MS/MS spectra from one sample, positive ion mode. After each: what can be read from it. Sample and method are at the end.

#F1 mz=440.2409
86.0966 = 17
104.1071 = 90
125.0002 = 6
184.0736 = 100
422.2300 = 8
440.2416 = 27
Tentatively the lipid PC 11:0 (C19H38NO8P, [M+H]+). tR 160 s.
Peak formulas, by exact mass: 86.0966 C5H12N+; 104.1071 C5H14NO+; 125.0002 C2H6O4P+; 184.0736 C5H15NO4P+; 422.2300 C19H37NO7P+ (H2O lost); 440.2416 C19H39NO8P+ (precursor)

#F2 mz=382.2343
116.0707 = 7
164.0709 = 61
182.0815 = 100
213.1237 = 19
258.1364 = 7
Tentative composition C19H32N3O5+. This ion alone may not settle the call. tR 148 s.
Peak formulas, by exact mass: 116.0707 C5H10NO2+; 164.0709 C9H10NO2+; 182.0815 C9H12NO3+; 213.1237 C10H17N2O3+

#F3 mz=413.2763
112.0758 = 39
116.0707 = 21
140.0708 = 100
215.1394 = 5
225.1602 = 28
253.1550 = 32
Likely formula C20H36N4O5 ([M+H]+, ion C20H37N4O5+). A better scan would help confirm this. tR 141 s.
Peak formulas, by exact mass: 112.0758 C6H10NO+; 116.0707 C5H10NO2+; 140.0708 C7H10NO2+; 215.1394 C10H19N2O3+; 225.1602 C12H21N2O2+; 253.1550 C13H21N2O3+

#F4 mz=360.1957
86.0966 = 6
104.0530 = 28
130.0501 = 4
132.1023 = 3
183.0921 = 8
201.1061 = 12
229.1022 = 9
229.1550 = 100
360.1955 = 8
Tentatively Met-Pro-Ile, CCC(C)C(NC(=O)C1CCCN1C(=O)C(N)CCSC)C(=O)O or a related isomer (C16H29N3O4S, [M+H]+). tR 139 s.
Candidates for C16H29N3O4S [M+H]+, with the chance of each: Met-Pro-Ile, CCC(C)C(NC(=O)C1CCCN1C(=O)C(N)CCSC)C(=O)O, p=22%; Met-Pro-Leu, CSCCC(N)C(=O)N1CCCC1C(=O)NC(CC(C)C)C(=O)O, p=17%; something else, p=61%
Peak formulas, by exact mass: 86.0966 C5H12N+; 104.0530 C4H10NS+; 130.0501 C5H8NO3+; 183.0921 C12H11N2+; 201.1061 C9H17N2OS+; 229.1550 C11H21N2O3+; 360.1955 C16H30N3O4S+ (precursor)

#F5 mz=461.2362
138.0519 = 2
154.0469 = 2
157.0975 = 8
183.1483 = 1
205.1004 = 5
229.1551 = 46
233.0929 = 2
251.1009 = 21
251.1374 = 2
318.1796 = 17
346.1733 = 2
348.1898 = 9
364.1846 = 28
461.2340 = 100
Low-mass fragments fit 157.0975 C7H13N2O2+. Tentative formulas, best first: C18H33N6O8+ (95% of fragment height). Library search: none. tR 137 s.

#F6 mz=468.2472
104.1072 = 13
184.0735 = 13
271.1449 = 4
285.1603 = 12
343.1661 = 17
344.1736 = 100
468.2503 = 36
Low-mass fragments fit 104.1072 C5H14NO+. Tentative formulas, best first: C24H35N3NaO5+ (97% of fragment height). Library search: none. tR 159 s.

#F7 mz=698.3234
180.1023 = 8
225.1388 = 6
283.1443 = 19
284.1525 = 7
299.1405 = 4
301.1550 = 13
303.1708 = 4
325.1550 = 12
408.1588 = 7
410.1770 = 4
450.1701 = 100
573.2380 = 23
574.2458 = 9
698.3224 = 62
Tentative composition C35H48N5O8S+. tR 168 s.
Candidates for C35H47N5O8S [M+H]+, with the chance of each: C=CC1=C(C)C(Cc2[nH]c(Cc3[nH]c(CC4NC(=O)C(CC)=C4C)c(C)c3CCC(=O)O)c(CCC(=O)NCCS(=O)(=O)O)c2C)NC1=O (in silico), p=15%; something else, p=85%
Peak formulas, by exact mass: 180.1023 C10H14NO2+; 284.1525 C11H26NO5S+; 303.1708 C17H23N2O3+; 408.1588 C19H26N3O5S+; 410.1770 C27H24NO3+; 450.1701 C21H28N3O6S+; 573.2380 C28H37N4O7S+; 698.3224 C35H48N5O8S+ (precursor)

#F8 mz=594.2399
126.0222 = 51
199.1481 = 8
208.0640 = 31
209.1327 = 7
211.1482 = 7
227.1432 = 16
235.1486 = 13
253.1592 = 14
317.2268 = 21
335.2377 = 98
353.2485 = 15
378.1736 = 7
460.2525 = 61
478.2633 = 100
Likely formula C26H43NO10S2 ([M+H]+, ion C26H44NO10S2+). tR 160 s.
Candidates for C26H43NO10S2 [M+H]+, with the chance of each: CC(CCC(=O)NCCS(=O)(=O)O)C1CCC2C3C(OS(=O)(=O)O)CC4CC(=O)CCC4(C)C3CC(O)C12C (in silico), p=10%; CC(CCC(=O)NCCS(=O)(=O)O)C1CCC2C3C(=O)CC4CC(OS(=O)(=O)O)CCC4(C)C3CC(O)C12C (in silico), p=4%; CC(CCC(=O)NCCS(=O)(=O)O)C1CCC2C3C(O)CC4CC(=O)CCC4(C)C3CC(OS(=O)(=O)O)C12C (in silico), p=3%; something else, p=83%
Peak formulas, by exact mass: 126.0222 C2H8NO3S+; 199.1481 C15H19+; 208.0640 C7H14NO4S+; 209.1327 C16H17+; 211.1482 C16H19+; 227.1432 C16H19O+; 235.1486 C18H19+; 253.1592 C18H21O+; 317.2268 C24H29+; 335.2377 C24H31O+; 353.2485 C24H33O2+; 378.1736 C20H28NO4S+

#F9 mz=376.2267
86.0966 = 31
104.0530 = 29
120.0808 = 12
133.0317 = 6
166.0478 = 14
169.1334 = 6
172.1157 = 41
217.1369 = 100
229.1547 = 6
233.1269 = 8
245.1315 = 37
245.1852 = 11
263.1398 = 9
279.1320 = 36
Likely formula C17H33N3O4S ([M+H]+, ion C17H34N3O4S+). A better scan would help confirm this. tR 140 s.
Peak formulas, by exact mass: 86.0966 C5H12N+; 104.0530 C4H10NS+; 120.0808 C8H10N+; 133.0317 C5H9O2S+; 169.1334 C9H17N2O+; 172.1157 C9H18NS+; 217.1369 C10H21N2OS+; 229.1547 C11H21N2O3+; 245.1315 C11H21N2O2S+

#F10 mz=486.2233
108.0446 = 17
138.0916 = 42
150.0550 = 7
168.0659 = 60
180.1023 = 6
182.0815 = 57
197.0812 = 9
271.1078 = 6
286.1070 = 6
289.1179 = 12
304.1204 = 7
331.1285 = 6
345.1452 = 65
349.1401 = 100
Low-mass fragments fit 168.0659 C8H10NO3+, 138.0916 C8H12NO+, 108.0446 C6H6NO+. Tentative formulas, best first: C25H32N3O7+ (100% of fragment height). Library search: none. tR 162 s.

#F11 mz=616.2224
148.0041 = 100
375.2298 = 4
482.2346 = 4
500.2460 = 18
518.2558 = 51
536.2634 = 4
Likely formula C26H43NO10S2 ([M+Na]+, ion C26H43NNaO10S2+). Likely class: Steroids and steroid derivatives. tR 154 s.
Candidates for C26H43NO10S2 [M+Na]+, with the chance of each: CC(CCC(=O)NCCS(=O)(=O)O)C1CCC2C3C(=O)CC4CC(OS(=O)(=O)O)CCC4(C)C3CC(O)C12C (in silico), p=13%; something else, p=87%
Peak formulas, by exact mass: 500.2460 C22H39NNaO10+; 518.2558 C26H41NNaO6S+ (H2O4S lost)

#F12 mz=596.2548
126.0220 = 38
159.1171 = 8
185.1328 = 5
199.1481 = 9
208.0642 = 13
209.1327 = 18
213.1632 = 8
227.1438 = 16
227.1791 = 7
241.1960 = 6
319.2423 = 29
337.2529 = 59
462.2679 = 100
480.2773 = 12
Composition C26H46NO10S2+; not identified further. tR 167 s.
Peak formulas, by exact mass: 126.0220 C2H8NO3S+; 159.1171 C12H15+; 185.1328 C14H17+; 199.1481 C15H19+; 208.0642 C7H14NO4S+; 209.1327 C16H17+; 213.1632 C16H21+; 227.1438 C16H19O+; 227.1791 C17H23+; 241.1960 C18H25+; 319.2423 C24H31+; 337.2529 C24H33O+

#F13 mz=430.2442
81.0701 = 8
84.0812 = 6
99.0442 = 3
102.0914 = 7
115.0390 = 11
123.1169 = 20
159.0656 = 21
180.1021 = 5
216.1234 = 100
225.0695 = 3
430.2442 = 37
[M+H]+ of C21H35NO8, probably COC(=O)CCC(=O)OCCN1C(C)(C)CC(OC(=O)CCC(=O)OC)CC1(C)C. Likely class: Carboxylic acids and derivatives. tR 146 s.
Candidates for C21H35NO8 [M+H]+, with the chance of each: COC(=O)CCC(=O)OCCN1C(C)(C)CC(OC(=O)CCC(=O)OC)CC1(C)C, p=76%; something else, p=24%
Peak formulas, by exact mass: 81.0701 C6H9+; 84.0812 C5H10N+ tetrahydropyridinium (piperidine type); 102.0914 C5H12NO+; 115.0390 C5H7O3+ (*C(=O)CCC(=O)OC); 123.1169 C9H15+; 159.0656 C7H11O4+ (*CCOC(=O)CCC(=O)OC); 180.1021 C10H14NO2+; 216.1234 C10H18NO4+; 430.2442 C21H36NO8+ (precursor)

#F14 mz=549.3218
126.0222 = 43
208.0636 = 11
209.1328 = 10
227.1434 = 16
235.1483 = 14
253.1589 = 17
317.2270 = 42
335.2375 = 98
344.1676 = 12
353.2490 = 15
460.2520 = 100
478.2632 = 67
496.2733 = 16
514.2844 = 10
Likely formula C26H45NO8S ([M+NH4]+, ion C26H49N2O8S+). Likely class: Steroids and steroid derivatives. A better scan would help confirm this. tR 150 s.
Peak formulas, by exact mass: 126.0222 C2H8NO3S+; 208.0636 C7H14NO4S+; 227.1434 C16H19O+; 317.2270 C16H33N2O2S+; 353.2490 C24H33O2+; 460.2520 C26H38NO4S+ (H11NO4 lost); 478.2632 C26H40NO5S+ (H9NO3 lost); 496.2733 C26H42NO6S+ (2 H2O + NH3 lost); 514.2844 C26H44NO7S+ (H2O + NH3 lost)

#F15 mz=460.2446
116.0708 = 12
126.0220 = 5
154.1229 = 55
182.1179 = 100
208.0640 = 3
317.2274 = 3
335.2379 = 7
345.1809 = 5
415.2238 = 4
Low-mass fragments fit 154.1229 C9H16NO+, 116.0708 C5H10NO2+. Tentative formulas, best first: C24H34N3O6+ (91% of fragment height). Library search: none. tR 162 s.

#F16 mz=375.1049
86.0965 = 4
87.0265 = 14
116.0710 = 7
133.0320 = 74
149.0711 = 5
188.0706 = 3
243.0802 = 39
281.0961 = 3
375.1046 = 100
Tentative formulas, best first: C15H23N2O5S2+ (88% of fragment height). If right, neutral C15H22N2O5S2, [M+H]+. Under C15H23N2O5S2+: assigned ions: 243.0802 C10H15N2O3S+, 188.0706 C11H10NO2+, 149.0711 C8H9N2O+, 133.0320 C5H9O2S+, 116.0710 C5H10NO2+, 87.0265 C4H7S+, 86.0965 C5H12N+. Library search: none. tR 138 s.

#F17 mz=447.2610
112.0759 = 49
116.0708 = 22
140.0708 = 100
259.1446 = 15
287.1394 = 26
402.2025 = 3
Low-mass fragments fit 140.0708 C7H10NO2+, 116.0708 C5H10NO2+, 112.0759 C6H10NO+. Tentative formulas, best first: C23H35N4O5+ (100% of fragment height). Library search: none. tR 153 s.

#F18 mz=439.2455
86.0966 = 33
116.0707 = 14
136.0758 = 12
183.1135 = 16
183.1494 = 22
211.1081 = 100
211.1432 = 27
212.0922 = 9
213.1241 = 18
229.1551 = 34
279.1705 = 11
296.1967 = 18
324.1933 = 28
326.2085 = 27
Low-mass fragments fit 136.0758 C8H10NO+, 116.0707 C5H10NO2+, 86.0966 C5H12N+. Often a marker: 86.0966 (leucine or isoleucine immonium); isomers are possible. No formula scored well. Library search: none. tR 138 s.

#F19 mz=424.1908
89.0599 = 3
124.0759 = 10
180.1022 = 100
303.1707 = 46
Tentative formulas, best first: C20H30N3O5S+ (100% of fragment height). If right, neutral C20H29N3O5S, [M+H]+. Under C20H30N3O5S+: fragment formulas: 303.1707 C17H23N2O3+, 180.1022 C10H14NO2+, 124.0759 C7H10NO+. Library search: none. tR 144 s.

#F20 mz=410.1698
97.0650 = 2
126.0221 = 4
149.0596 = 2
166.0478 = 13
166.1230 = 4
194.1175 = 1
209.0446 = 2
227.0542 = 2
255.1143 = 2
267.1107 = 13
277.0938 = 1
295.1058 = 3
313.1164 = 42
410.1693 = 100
Tentative composition C20H25N3NaO5+. tR 150 s.
Candidates for C20H25N3O5 [M+Na]+, with the chance of each: O=CN1CCCC1C(=O)NC(Cc1ccccc1)C(=O)N1CCCC1C(=O)O (in silico), p=14%; something else, p=86%
Peak formulas, by exact mass: 97.0650 C6H9O+; 149.0596 C9H9O2+; 166.0478 C6H9NNaO3+; 166.1230 C10H16NO+; 209.0446 C10H9O5+; 267.1107 C14H16N2NaO2+; 295.1058 C15H16N2NaO3+; 313.1164 C15H18N2NaO4+ (C5H7NO lost); 410.1693 C20H25N3NaO5+ (precursor)

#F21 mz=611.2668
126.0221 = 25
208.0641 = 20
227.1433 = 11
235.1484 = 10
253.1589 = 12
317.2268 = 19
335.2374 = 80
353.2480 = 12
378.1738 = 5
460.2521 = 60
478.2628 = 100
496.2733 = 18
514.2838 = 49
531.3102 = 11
Likely formula C26H43NO10S2 ([M+NH4]+, ion C26H47N2O10S2+). tR 158 s.
Candidates for C26H43NO10S2 [M+NH4]+, with the chance of each: CC(CCC(=O)NCCS(=O)(=O)O)C1CCC2C3C(=O)CC4CC(OS(=O)(=O)O)CCC4(C)C3CC(O)C12C (in silico), p=11%; CC(CCC(=O)NCCS(=O)(=O)O)C1CCC2C3C(O)CC4CC(=O)CCC4(C)C3CC(OS(=O)(=O)O)C12C (in silico), p=3%; something else, p=86%
Peak formulas, by exact mass: 126.0221 C2H8NO3S+; 208.0641 C7H14NO4S+; 227.1433 C16H19O+; 514.2838 C26H44NO7S+ (H3NO3S lost); 531.3102 C26H47N2O7S+ (SO3 lost)

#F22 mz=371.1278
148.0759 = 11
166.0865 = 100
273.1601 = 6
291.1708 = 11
Neutral losses: SO3 to 291.1708. Tentative formulas, best first: C16H23N2O6S+ (100% of fragment height). If right, neutral C16H22N2O6S, [M+H]+. Under C16H23N2O6S+: fragment formulas: 291.1708 C16H23N2O3+, 273.1601 C16H21N2O2+, 166.0865 C9H12NO2+, 148.0759 C9H10NO+. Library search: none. tR 143 s.

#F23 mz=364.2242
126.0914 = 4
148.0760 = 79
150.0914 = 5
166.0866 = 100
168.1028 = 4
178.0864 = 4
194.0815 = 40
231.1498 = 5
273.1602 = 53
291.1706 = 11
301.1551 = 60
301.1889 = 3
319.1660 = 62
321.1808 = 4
Neutral losses: C2H7N to 319.1660, C3H9NO2 to 273.1602. Tentative formulas, best first: C19H30N3O4+ (93% of fragment height). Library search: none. tR 170 s.

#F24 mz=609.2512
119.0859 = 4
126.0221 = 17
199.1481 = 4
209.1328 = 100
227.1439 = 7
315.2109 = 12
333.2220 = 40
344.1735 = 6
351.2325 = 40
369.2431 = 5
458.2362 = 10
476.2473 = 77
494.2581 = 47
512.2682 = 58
Tentative composition C26H45N2O10S2+. Likely class: Steroids and steroid derivatives. tR 149 s.
Candidates for C26H41NO10S2 [M+NH4]+, with the chance of each: CC(CCC(=O)NCCS(=O)(=O)O)C1CCC2C3C(=O)CC4CC(=O)CCC4(C)C3CC(OS(=O)(=O)O)C12C (in silico), p=11%; CC(CCC(=O)NCCS(=O)(=O)O)C1CCC2C3C(OS(=O)(=O)O)CC4=CC(=O)CCC4(C)C3CC(O)C12C (in silico), p=4%; something else, p=85%
Peak formulas, by exact mass: 126.0221 C2H8NO3S+; 227.1439 C16H19O+; 344.1735 C13H30NO7S+; 512.2682 C26H42NO7S+ (H3NO3S lost)

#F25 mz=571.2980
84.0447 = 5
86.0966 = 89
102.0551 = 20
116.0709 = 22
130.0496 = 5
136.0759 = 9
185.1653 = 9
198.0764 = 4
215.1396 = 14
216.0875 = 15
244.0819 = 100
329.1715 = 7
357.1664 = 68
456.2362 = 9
Tentative composition C26H43N4O10+. This ion alone may not settle the call. tR 144 s.
Peak formulas, by exact mass: 84.0447 C4H6NO+; 86.0966 C5H12N+; 102.0551 C4H8NO2+; 116.0709 C5H10NO2+; 130.0496 C5H8NO3+; 136.0759 C8H10NO+; 185.1653 C10H21N2O+; 215.1396 C10H19N2O3+; 216.0875 C9H14NO5+; 244.0819 C10H14NO6+; 329.1715 C15H25N2O6+; 357.1664 C16H25N2O7+

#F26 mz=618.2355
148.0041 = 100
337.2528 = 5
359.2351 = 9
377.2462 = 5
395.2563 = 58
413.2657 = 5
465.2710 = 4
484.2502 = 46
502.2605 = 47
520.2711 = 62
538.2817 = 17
Tentatively 3-Sulfocholyltaurine, CC(CCC(=O)NCCS(=O)(=O)O)C1CCC2C3C(O)CC4CC(OS(=O)(=O)O)CCC4(C)C3CC(O)C12C or a related isomer (C26H45NO10S2, [M+Na]+). Likely class: Steroids and steroid derivatives. tR 163 s.
Candidates for C26H45NO10S2 [M+Na]+, with the chance of each: 3-Sulfocholyltaurine, CC(CCC(=O)NCCS(=O)(=O)O)C1CCC2C3C(O)CC4CC(OS(=O)(=O)O)CCC4(C)C3CC(O)C12C, p=14%; CC(CCC(=O)NCCS(=O)(=O)O)C1CCC2C3C(OS(=O)(=O)O)CC4CC(O)CCC4(C)C3CC(O)C12C, p=9%; CC(CCC(=O)NCCS(=O)(=O)O)C1CCC2C3C(OS(=O)(=O)O)C(O)C4CC(O)CCC4(C)C3CCC12C, p=7%; something else, p=70%
Peak formulas, by exact mass: 413.2657 C24H38NaO4+; 484.2502 C25H40O7S+•; 502.2605 C25H42O8S+•; 520.2711 C26H43NNaO6S+ (H2O4S lost); 538.2817 C26H45NNaO7S+ (SO3 lost)

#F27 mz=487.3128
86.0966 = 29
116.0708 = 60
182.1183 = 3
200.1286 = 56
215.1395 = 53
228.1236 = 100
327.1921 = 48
Low-mass fragments fit 116.0708 C5H10NO2+, 86.0966 C5H12N+. Often a marker: 86.0966 (leucine or isoleucine immonium); isomers are possible. Tentative formulas, best first: C23H43N4O7+ (94% of fragment height). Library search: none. tR 151 s.

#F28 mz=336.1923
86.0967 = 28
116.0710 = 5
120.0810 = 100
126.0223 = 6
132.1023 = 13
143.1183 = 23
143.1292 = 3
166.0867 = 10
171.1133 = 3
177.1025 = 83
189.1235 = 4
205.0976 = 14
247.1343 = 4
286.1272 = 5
Tentatively Gly-Leu-Phe, CC(C)CC(NC(=O)CN)C(=O)NC(Cc1ccccc1)C(=O)O or a related isomer (C17H25N3O4, [M+H]+). tR 138 s.
Candidates for C17H25N3O4 [M+H]+, with the chance of each: Gly-Leu-Phe, CC(C)CC(NC(=O)CN)C(=O)NC(Cc1ccccc1)C(=O)O, p=29%; Gly-Phe-Leu, CC(C)CC(NC(=O)C(Cc1ccccc1)NC(=O)CN)C(=O)O, p=5%; Gly-Phe-Ile, CCC(C)C(NC(=O)C(Cc1ccccc1)NC(=O)CN)C(=O)O, p=5%; Gly-Ile-Phe, CCC(C)C(NC(=O)CN)C(=O)NC(Cc1ccccc1)C(=O)O, p=5%; something else, p=56%
Peak formulas, by exact mass: 86.0967 C5H12N+; 116.0710 C5H10NO2+; 120.0810 C8H10N+; 132.1023 C6H14NO2+; 143.1183 C7H15N2O+; 166.0867 C9H12NO2+; 177.1025 C10H13N2O+; 205.0976 C11H13N2O2+

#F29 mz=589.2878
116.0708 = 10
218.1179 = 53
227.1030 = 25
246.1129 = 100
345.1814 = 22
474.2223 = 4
Tentative composition C29H41N4O9+. tR 149 s.
Peak formulas, by exact mass: 116.0708 C5H10NO2+; 218.1179 C13H16NO2+; 227.1030 C10H15N2O4+; 246.1129 C14H16NO3+; 345.1814 C19H25N2O4+

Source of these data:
Organism: Mus musculus
Instrument: Q Exactive
Material: feces
Title: IHCair BSH mouse fecal QE
